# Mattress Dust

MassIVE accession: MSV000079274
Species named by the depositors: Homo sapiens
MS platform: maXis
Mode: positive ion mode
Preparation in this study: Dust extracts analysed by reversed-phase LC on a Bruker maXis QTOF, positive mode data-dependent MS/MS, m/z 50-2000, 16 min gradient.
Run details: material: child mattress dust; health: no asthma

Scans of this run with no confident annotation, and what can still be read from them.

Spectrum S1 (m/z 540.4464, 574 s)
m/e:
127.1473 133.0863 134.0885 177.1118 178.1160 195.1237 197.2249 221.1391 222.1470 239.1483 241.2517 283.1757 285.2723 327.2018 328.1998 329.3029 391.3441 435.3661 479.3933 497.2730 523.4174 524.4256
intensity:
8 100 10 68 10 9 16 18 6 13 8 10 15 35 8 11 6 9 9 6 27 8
Ion C28H62NO8+, likely [M+NH4]+ of C28H58O8; structure open. Likely class: Organooxygen compounds. This scan alone may not settle the call. (p = 0.85).
Chance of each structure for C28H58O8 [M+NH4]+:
  CCCCCCCCCCCCCCOCCOCCOCCOCCOCCOCCOCCO: 0.36
  none of these: 0.64
Peaks:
  127.1473 C9H19+
  195.1237 C8H19O5+
  197.2249 C14H29+
  222.1470 C13H20NO2+
  239.1483 C10H23O6+
  241.2517 C16H33O+
  283.1757 C12H27O7+
  327.2018 C14H31O8+
  328.1998 C13H30NO8+
  435.3661 C24H51O6+ (loss of C4H11NO2)
  479.3933 C26H55O7+ (loss of C2H7NO)
  523.4174 C28H59O8+ (loss of NH3)

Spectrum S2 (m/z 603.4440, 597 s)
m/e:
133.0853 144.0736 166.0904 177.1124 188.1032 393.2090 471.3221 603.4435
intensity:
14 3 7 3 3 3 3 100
Ion C31H64NaO9+, likely [M+Na]+ of C31H64O9; structure open. This scan alone may not settle the call. (p = 0.77).
Chance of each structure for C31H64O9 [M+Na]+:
  CCCCCCCCCCCCCOCCOCCOCCOCCOCCOCCOCCOCCOCC: 0.12
  CCCCCCCCCCCCCCCOCCOCCOCCOCCOCCOCCOCCOCCO: 0.04
  CCCCCCCCCCCCOCC(C)OCC(C)OCC(C)OCCOCCOCCOCCOCCO: 0.03
  none of these: 0.81
Peaks:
  393.2090 C16H34NaO9+
  603.4435 C31H64NaO9+ (precursor)

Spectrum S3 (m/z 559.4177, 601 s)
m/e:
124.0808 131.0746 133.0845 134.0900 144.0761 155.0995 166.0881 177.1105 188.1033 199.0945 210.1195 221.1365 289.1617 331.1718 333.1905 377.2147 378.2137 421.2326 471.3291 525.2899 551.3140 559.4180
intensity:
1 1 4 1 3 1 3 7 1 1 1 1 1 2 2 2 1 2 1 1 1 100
Ion C29H60NaO8+, likely [M+Na]+ of C29H60O8; structure open. Likely class: Organooxygen compounds. (p = 0.71).
Chance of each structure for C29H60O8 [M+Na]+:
  CCCCCCCCCCCCCOCCOCCOCCOCCOCCOCCOCCOCC: 0.36
  CCCCCCCCCCCCCCCOCCOCCOCCOCCOCCOCCOCCO: 0.15
  CCCCCCCCCCCCOCCOCCOCCOCCOCCCCCOCCOCCO: 0.04
  none of these: 0.45
Peaks:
  331.1718 C14H28NaO7+
  333.1905 C14H30NaO7+
  377.2147 C16H34NaO8+ (loss of C13H26)
  471.3291 C24H48NaO7+ (loss of C5H12O)
  559.4180 C29H60NaO8+ (precursor)

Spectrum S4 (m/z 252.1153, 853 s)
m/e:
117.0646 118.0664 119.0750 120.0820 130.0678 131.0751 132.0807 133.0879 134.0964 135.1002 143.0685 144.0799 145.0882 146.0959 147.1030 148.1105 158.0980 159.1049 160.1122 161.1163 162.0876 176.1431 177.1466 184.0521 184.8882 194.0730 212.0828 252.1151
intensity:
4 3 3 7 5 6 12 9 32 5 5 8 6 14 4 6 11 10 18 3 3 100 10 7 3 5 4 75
Ranked ion formulas (unconfirmed): C14H19ClNO+ (81% of fragment height); C12H18N3OS+ (88% of fragment height). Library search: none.

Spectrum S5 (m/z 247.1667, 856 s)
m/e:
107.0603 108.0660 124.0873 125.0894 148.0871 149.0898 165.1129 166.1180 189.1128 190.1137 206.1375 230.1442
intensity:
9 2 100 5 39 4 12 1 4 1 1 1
Best ion formula, uncertain: C12H19N6+. (p = 0.74).
Peaks:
  107.0603 C6H7N2+ (loss of C6H12N4)
  124.0873 C6H10N3+ (loss of C6H9N3)
  148.0871 C8H10N3+ (loss of C4H9N3)
  165.1129 C8H13N4+ (loss of C4H6N2)
